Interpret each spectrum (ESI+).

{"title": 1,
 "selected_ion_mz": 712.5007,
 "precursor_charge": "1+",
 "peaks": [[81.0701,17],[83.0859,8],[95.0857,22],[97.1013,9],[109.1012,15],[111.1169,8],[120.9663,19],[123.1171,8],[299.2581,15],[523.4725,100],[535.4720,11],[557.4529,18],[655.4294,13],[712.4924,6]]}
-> Fragments with one fitting formula: 123.1171 C9H15+, 111.1169 C8H15+, 109.1012 C8H13+, 97.1013 C7H13+, 95.0857 C7H11+, 83.0859 C6H11+, 81.0701 C6H9+. RT 6.1 min.

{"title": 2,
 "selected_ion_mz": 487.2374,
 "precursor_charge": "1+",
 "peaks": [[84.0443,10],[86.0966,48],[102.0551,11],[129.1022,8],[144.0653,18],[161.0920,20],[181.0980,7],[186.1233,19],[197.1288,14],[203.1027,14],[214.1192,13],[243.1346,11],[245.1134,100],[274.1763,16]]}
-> Fragments with one fitting formula: 161.0920 C6H13N2O3+, 144.0653 C6H10NO3+, 129.1022 C6H13N2O+, 102.0551 C4H8NO2+, 86.0966 C5H12N+, 84.0443 C4H6NO+. Possible markers: 86.0966 (leucine or isoleucine immonium). RT 2.0 min.

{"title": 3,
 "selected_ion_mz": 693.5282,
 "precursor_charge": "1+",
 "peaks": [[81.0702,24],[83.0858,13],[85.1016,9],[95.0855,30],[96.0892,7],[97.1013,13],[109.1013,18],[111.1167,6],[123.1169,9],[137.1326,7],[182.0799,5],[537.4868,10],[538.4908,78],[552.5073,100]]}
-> Ion formula C37H75NO8P+; adduct and structure open. The selected precursor is its M+1 isotope peak. RT 6.1 min.

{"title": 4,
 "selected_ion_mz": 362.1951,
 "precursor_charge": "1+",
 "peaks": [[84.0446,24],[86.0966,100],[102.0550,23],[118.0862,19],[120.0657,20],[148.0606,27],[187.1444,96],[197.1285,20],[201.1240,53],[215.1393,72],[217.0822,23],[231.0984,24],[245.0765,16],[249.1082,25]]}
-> Fragments with one fitting formula: 148.0606 C5H10NO4+, 120.0657 C4H10NO3+, 118.0862 C5H12NO2+, 102.0550 C4H8NO2+, 86.0966 C5H12N+, 84.0446 C4H6NO+. Possible markers: 86.0966 (leucine or isoleucine immonium), 84.0446 (glutamate or glutamine fragment). RT 0.6 min.

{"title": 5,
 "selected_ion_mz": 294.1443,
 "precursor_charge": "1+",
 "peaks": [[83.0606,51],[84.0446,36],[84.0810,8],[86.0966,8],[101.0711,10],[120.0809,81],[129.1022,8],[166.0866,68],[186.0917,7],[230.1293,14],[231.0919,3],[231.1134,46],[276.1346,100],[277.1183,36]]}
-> [M+H]+ of C14H19N3O4; a weak lead is Gln-Phe, NC(=O)CCC(N)C(=O)NC(Cc1ccccc1)C(=O)O or something close to it. Likely class: Carboxylic acids and derivatives. RT 1.2 min.
Chance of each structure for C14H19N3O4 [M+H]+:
  Gln-Phe, NC(=O)CCC(N)C(=O)NC(Cc1ccccc1)C(=O)O: 69%
  something else: 31%
Peak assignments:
  m/z 83.0606 C4H7N2+
  m/z 84.0446 C4H6NO+
  m/z 84.0810 C5H10N+
  m/z 86.0966 C5H12N+
  m/z 101.0711 C4H9N2O+
  m/z 120.0809 C8H10N+
  m/z 129.1022 C6H13N2O+
  m/z 166.0866 C9H12NO2+
  m/z 186.0917 C12H12NO+
  m/z 230.1293 C13H16N3O+ (CH2O2 + H2O lost)
  m/z 231.1134 C13H15N2O2+ (CH5NO2 lost)
  m/z 276.1346 C14H18N3O3+ (H2O lost)
  m/z 277.1183 C14H17N2O4+ (NH3 lost)

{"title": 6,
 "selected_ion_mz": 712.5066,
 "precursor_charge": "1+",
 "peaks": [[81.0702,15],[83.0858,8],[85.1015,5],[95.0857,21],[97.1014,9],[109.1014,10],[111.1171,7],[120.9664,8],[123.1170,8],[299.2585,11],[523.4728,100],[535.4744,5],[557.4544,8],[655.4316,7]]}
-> Fragments with one fitting formula: 123.1170 C9H15+, 111.1171 C8H15+, 109.1014 C8H13+, 97.1014 C7H13+, 95.0857 C7H11+, 85.1015 C6H13+, 83.0858 C6H11+, 81.0702 C6H9+. RT 5.3 min.

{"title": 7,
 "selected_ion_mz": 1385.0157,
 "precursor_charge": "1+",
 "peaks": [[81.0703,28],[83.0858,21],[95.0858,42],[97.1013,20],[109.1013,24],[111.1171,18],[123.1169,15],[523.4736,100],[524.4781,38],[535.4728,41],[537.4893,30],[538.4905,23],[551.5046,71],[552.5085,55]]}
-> Ion formula C74H148NO17P2+; adduct and structure open. Much of the strong signal is not assigned to this ion. RT 5.6 min.

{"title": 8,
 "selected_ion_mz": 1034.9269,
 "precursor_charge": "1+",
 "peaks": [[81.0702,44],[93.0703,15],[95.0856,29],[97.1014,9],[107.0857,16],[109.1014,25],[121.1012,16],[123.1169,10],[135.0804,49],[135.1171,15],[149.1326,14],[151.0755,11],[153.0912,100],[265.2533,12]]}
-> Fragments with one fitting formula: 149.1326 C11H17+, 135.1171 C10H15+, 135.0804 C9H11O+, 123.1169 C9H15+, 121.1012 C9H13+, 109.1014 C8H13+, 107.0857 C8H11+, 97.1014 C7H13+, 95.0856 C7H11+, 93.0703 C7H9+, 81.0702 C6H9+. RT 6.3 min.

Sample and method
Organism or sample type: Bacillus subtilis
Instrument: Q Exactive
Study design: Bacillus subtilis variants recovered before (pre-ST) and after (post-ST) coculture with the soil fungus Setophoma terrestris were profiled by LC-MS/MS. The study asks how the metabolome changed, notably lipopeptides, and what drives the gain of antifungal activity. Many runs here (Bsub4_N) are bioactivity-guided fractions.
Data set: Bacillus-Fungus interaction IV
